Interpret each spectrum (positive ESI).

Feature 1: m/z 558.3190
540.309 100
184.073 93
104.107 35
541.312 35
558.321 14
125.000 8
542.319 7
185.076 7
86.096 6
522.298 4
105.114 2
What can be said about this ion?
Assigned ions: 540.309 C28H47NO7P+, 184.073 C5H15NO4P+, 104.107 C5H14NO+. C28H49NO8P+; most likely C28H48NO8P as [M+H]+. No structure assigned. Likely class: Glycerophospholipids. (p = 0.91). Retention time: 6.0 min.

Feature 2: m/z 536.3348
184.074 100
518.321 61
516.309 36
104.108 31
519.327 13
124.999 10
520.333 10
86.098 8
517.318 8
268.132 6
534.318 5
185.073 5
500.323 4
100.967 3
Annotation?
Fragments: 184.074 C5H15NO4P+, 104.108 C5H14NO+. C26H51NO8P+; most likely C26H50NO8P as [M+H]+. No structure assigned. Likely class: Glycerophospholipids. (p = 0.77). Retention time: 5.9 min.

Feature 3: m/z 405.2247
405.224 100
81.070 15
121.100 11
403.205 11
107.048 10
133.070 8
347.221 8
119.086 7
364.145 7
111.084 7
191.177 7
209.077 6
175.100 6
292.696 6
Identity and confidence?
Fragment formulas: 347.221 C19H32NaO4+, 107.048 C5H8NaO+, 81.070 C6H9+. Ion formula probably C21H34NaO6+. Retention time: 6.0 min.

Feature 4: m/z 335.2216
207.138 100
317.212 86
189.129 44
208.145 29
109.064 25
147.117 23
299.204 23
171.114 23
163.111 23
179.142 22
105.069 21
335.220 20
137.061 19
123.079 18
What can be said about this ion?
Peaks explained: 317.212 C20H29O3+, 207.138 C13H19O2+. C20H31O4+; most likely C20H30O4 as [M+H]+. No structure assigned. (p = 0.79). Retention time: 6.0 min.

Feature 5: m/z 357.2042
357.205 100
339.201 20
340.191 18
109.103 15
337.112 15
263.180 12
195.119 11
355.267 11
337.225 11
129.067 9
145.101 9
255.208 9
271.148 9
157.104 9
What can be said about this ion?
Main product ions: 263.180 C20H23+, 145.101 C11H13+. Ion formula probably C20H30NaO4+. Retention time: 6.0 min.

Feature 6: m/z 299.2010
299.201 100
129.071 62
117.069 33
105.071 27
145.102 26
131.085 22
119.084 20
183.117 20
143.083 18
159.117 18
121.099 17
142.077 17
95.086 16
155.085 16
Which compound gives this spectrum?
Assigned ions: 183.117 C14H15+, 159.117 C12H15+, 131.085 C10H11+, 95.086 C7H11+. The ion is C20H27O2+. Retention time: 6.0 min.

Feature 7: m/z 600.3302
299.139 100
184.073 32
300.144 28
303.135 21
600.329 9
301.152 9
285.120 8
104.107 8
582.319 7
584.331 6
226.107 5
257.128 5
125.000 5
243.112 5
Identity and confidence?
Fragments: 582.319 C30H49NO8P+, 303.135 C14H24O5P+, 184.073 C5H15NO4P+, 104.107 C5H14NO+. Ion formula probably C30H51NO9P+. Retention time: 5.9 min.

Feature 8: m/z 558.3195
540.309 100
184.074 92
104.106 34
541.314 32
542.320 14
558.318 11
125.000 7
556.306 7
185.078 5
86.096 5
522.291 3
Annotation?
Peaks explained: 540.309 C28H47NO7P+, 184.074 C5H15NO4P+, 104.106 C5H14NO+. C28H49NO8P+; most likely C28H48NO8P as [M+H]+. No structure assigned. Likely class: Glycerophospholipids. (p = 0.91). Retention time: 6.0 min.

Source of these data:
Sample origin: Homo sapiens
Acquired on: maXis 4G
Preparation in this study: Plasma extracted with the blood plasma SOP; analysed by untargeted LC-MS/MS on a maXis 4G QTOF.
Clinical group: healthy
Material: blood plasma
Project: Nobel twin study blood plasma
Repository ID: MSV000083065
